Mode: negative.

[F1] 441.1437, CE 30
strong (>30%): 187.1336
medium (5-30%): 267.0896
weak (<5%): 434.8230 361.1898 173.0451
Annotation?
Ion C17H29O11S-, likely [M-H]- of C17H30O11S; structure open. This scan alone may not settle the call. Estimated probability 0.84. Retention 3.8 min.
Assigned peaks: 173.0451: C7H9O5- | 187.1336: C10H19O3- | 267.0896: C10H19O6S-

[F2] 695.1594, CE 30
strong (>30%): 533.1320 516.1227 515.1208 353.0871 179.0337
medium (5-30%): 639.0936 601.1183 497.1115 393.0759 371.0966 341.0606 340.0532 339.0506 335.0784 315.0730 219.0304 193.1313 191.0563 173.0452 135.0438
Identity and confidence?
Ion formula C34H31O16-; adduct and structure open. This scan alone may not settle the call. Estimated probability 0.96. Retention 3.9 min.
Assigned peaks: 173.0452: C7H9O5- | 179.0337: C9H7O4- | 191.0563: C7H11O6- | 219.0304: C11H7O5- | 315.0730: C13H15O9- | 335.0784: C16H15O8- | 339.0506: C18H11O7- | 353.0871: C16H17O9- | 371.0966: C16H19O10- | 393.0759: C25H13O5- | 515.1208: C25H23O12- | 533.1320: C25H25O13- | 601.1183: C28H25O15-

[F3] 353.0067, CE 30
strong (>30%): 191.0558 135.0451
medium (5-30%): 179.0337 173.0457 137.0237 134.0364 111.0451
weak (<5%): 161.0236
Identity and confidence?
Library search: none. Formula candidates: C8H11N4O8P2- (score 0.95, explains 100%). Top candidate: [M-H]- of C8H12N4O8P2. Small ions: 111.0451 C6H7O2-. The spectrum may be mixed. Retention 3.9 min.

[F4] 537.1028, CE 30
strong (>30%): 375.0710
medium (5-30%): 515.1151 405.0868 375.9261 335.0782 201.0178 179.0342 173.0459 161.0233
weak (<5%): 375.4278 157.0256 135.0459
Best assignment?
Likely 3,4-di-O-caffeoylquinic acid, O=C(C=Cc1ccc(O)c(O)c1)OC1CC(O)(C(=O)O)CC(O)C1OC(=O)C=Cc1ccc(O)c(O)c1 (C25H24O12, [M+Na-2H]-). Another ion of the same compound would help confirm this. Estimated probability 0.74. Retention 3.9 min.
Assigned peaks: 135.0459: C8H7O2- (*C=Cc1ccc(O)c(O)c1) | 161.0233: C9H5O3- (*C(=O)C=Cc1ccc(O)c(O)c1) | 173.0459: C7H9O5- | 179.0342: C9H7O4- caffeate | 335.0782: C16H15O8-

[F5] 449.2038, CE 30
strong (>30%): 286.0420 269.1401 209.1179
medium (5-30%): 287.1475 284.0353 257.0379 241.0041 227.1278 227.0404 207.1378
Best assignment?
Best ion formula, uncertain: C20H33O11-. Estimated probability 0.53. Retention 3.9 min.
Structure candidates for C20H34O11 [M-H]-, most likely first: 21% CC(CC=CCC(C)C(CC(=O)O)OC1OC(CO)C(O)C(O)C1O)C(O)CC(=O)O | 79% other
Assigned peaks: 207.1378: C13H19O2- | 209.1179: C12H17O3- | 227.0404: C6H11O9- | 227.1278: C12H19O4- | 269.1401: C14H21O5-

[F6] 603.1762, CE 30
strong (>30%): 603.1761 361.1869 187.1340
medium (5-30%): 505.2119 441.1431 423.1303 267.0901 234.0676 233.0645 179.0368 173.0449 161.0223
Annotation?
Ion C26H35O14S-, likely [M-H]- of C26H36O14S; structure open. Estimated probability 0.82. Retention 4.1 min.
Assigned peaks: 173.0449: C7H9O5- | 187.1340: C10H19O3- | 233.0645: C13H13O2S- | 267.0901: C10H19O6S- | 361.1869: C17H29O8- | 441.1431: C17H29O11S- | 603.1761: C26H35O14S- (precursor)

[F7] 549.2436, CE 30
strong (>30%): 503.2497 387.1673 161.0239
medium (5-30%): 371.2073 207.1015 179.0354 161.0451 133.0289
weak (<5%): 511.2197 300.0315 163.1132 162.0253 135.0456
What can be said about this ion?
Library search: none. Formula candidates: C29H36F3N2O3S- (score 0.31, explains 100%). Retention 4.1 min.

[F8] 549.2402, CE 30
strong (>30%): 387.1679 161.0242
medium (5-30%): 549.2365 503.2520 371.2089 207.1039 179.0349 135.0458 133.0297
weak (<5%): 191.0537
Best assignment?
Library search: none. Formula candidates: C32H35F2N2O2S- (score 0.47, explains 100%). Retention 4.1 min.

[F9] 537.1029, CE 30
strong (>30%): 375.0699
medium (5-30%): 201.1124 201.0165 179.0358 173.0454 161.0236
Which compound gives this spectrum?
Likely 3,4-di-O-caffeoylquinic acid, O=C(C=Cc1ccc(O)c(O)c1)OC1CC(O)(C(=O)O)CC(O)C1OC(=O)C=Cc1ccc(O)c(O)c1 (C25H24O12, [M+Na-2H]-). Class: Organooxygen compounds. Another ion of the same compound would help confirm this. Estimated probability 0.74. Retention 4.2 min.
Assigned peaks: 161.0236: C9H5O3- (*C(=O)C=Cc1ccc(O)c(O)c1) | 173.0454: C7H9O5- | 201.0165: C9H6NaO4-

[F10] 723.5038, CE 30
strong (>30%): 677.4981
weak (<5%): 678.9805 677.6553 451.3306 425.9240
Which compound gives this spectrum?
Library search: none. No formula scored well. Neutral losses: CH2O2 to 677.4981. Retention 4.3 min.

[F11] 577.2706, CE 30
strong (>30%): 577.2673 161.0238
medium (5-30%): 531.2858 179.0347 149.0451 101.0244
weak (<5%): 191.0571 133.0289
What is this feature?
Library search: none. Formula candidates: C31H40F3N2O3S- (score 0.31, explains 100%). Small ions: 101.0244 C4H5O3-. Retention 4.3 min.

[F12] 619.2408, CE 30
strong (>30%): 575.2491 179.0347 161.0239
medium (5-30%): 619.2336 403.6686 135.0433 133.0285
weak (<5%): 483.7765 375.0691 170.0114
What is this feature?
Best ion formula, uncertain: C31H39O13-. Estimated probability 0.60. Retention 4.4 min.
Assigned peaks: 133.0285: C8H5O2- | 161.0239: C9H5O3- | 179.0347: C9H7O4- | 575.2491: C30H39O11- | 619.2336: C31H39O13- (precursor)

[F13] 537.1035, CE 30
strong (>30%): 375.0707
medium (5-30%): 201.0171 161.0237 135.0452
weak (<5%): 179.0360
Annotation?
Likely 3,4-di-O-caffeoylquinic acid, O=C(C=Cc1ccc(O)c(O)c1)OC1CC(O)(C(=O)O)CC(O)C1OC(=O)C=Cc1ccc(O)c(O)c1 (C25H24O12, [M+Na-2H]-). Class: Organooxygen compounds. Another ion of the same compound would help confirm this. Estimated probability 0.73. Retention 4.4 min.
Assigned peaks: 135.0452: C8H7O2- (*C=Cc1ccc(O)c(O)c1) | 161.0237: C9H5O3- (*C(=O)C=Cc1ccc(O)c(O)c1) | 201.0171: C9H6NaO4-

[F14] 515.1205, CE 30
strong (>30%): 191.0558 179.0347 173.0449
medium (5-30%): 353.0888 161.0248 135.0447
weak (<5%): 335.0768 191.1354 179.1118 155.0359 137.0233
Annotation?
Likely 3,4-di-O-caffeoylquinic acid, O=C(C=Cc1ccc(O)c(O)c1)OC1CC(O)(C(=O)O)CC(O)C1OC(=O)C=Cc1ccc(O)c(O)c1 (C25H24O12, [M-H]-). Class: Organooxygen compounds. Estimated probability 0.70. Retention 4.5 min.
Structure candidates for C25H24O12 [M-H]-, most likely first: 70% 3,4-di-O-caffeoylquinic acid, O=C(C=Cc1ccc(O)c(O)c1)OC1CC(O)(C(=O)O)CC(O)C1OC(=O)C=Cc1ccc(O)c(O)c1 | 5% Isochlorogenic acid A, O=C(C=Cc1ccc(O)c(O)c1)OC1CC(O)(C(=O)O)CC(OC(=O)C=Cc2ccc(O)c(O)c2)C1O | 25% other
Assigned peaks: 135.0447: C8H7O2- (*C=Cc1ccc(O)c(O)c1) | 161.0248: C9H5O3- (*C(=O)C=Cc1ccc(O)c(O)c1) | 173.0449: C7H9O5- | 179.0347: C9H7O4- caffeate | 191.0558: C7H11O6- quinate | 353.0888: C16H17O9-

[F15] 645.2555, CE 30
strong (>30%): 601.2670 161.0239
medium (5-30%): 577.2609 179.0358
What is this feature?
Best ion formula, uncertain: C33H41O13-. Estimated probability 0.67. Retention 4.5 min.
Assigned peaks: 161.0239: C9H5O3- | 601.2670: C32H41O11-

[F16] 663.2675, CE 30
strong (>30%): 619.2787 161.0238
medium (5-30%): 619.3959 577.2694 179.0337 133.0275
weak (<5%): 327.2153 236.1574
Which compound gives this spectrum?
Best ion formula, uncertain: C33H43O14-. This scan alone may not settle the call. Retention 4.5 min.

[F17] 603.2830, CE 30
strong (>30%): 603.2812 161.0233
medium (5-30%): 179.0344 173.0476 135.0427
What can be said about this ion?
Best ion formula, uncertain: C32H43O11-. Another ion of the same compound would help confirm this. Estimated probability 0.76. Retention 4.5 min.
Assigned peaks: 161.0233: C9H5O3- | 179.0344: C9H7O4- | 603.2812: C32H43O11- (precursor)

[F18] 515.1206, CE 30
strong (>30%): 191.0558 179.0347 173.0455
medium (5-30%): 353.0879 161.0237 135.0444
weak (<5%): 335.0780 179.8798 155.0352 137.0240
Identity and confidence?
Likely 3,4-di-O-caffeoylquinic acid, O=C(C=Cc1ccc(O)c(O)c1)OC1CC(O)(C(=O)O)CC(O)C1OC(=O)C=Cc1ccc(O)c(O)c1 (C25H24O12, [M-H]-). Estimated probability 0.70. Retention 4.6 min.
Structure candidates for C25H24O12 [M-H]-, most likely first: 70% 3,4-di-O-caffeoylquinic acid, O=C(C=Cc1ccc(O)c(O)c1)OC1CC(O)(C(=O)O)CC(O)C1OC(=O)C=Cc1ccc(O)c(O)c1 | 5% Isochlorogenic acid A, O=C(C=Cc1ccc(O)c(O)c1)OC1CC(O)(C(=O)O)CC(OC(=O)C=Cc2ccc(O)c(O)c2)C1O | 25% other
Assigned peaks: 135.0444: C8H7O2- (*C=Cc1ccc(O)c(O)c1) | 155.0352: C7H7O4- | 161.0237: C9H5O3- (*C(=O)C=Cc1ccc(O)c(O)c1) | 173.0455: C7H9O5- | 179.0347: C9H7O4- caffeate | 191.0558: C7H11O6- quinate | 353.0879: C16H17O9-

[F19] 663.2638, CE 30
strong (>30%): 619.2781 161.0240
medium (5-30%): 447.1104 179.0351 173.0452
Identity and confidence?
Ion C33H43O14-, likely [M-H]- of C33H44O14; structure open. Estimated probability 0.72. Retention 4.6 min.
Assigned peaks: 161.0240: C9H5O3- | 173.0452: C7H9O5- | 179.0351: C9H7O4- | 619.2781: C32H43O12-

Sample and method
Sample origin: Ipomoea batatas
Instrument: Shimadzu LCMS-9030
Study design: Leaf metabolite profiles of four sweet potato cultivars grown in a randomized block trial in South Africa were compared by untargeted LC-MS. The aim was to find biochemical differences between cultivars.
Strain: Jane
Method: reversed-phase C18, negative mode, Shimadzu LCMS-9030 qTOF
Material: leaves
Extract: 80% methanol
Run details: chromatography: Reversed phase; Shim pack Velox C18 (100 x 2.1 mm, 2.7 um)
Project: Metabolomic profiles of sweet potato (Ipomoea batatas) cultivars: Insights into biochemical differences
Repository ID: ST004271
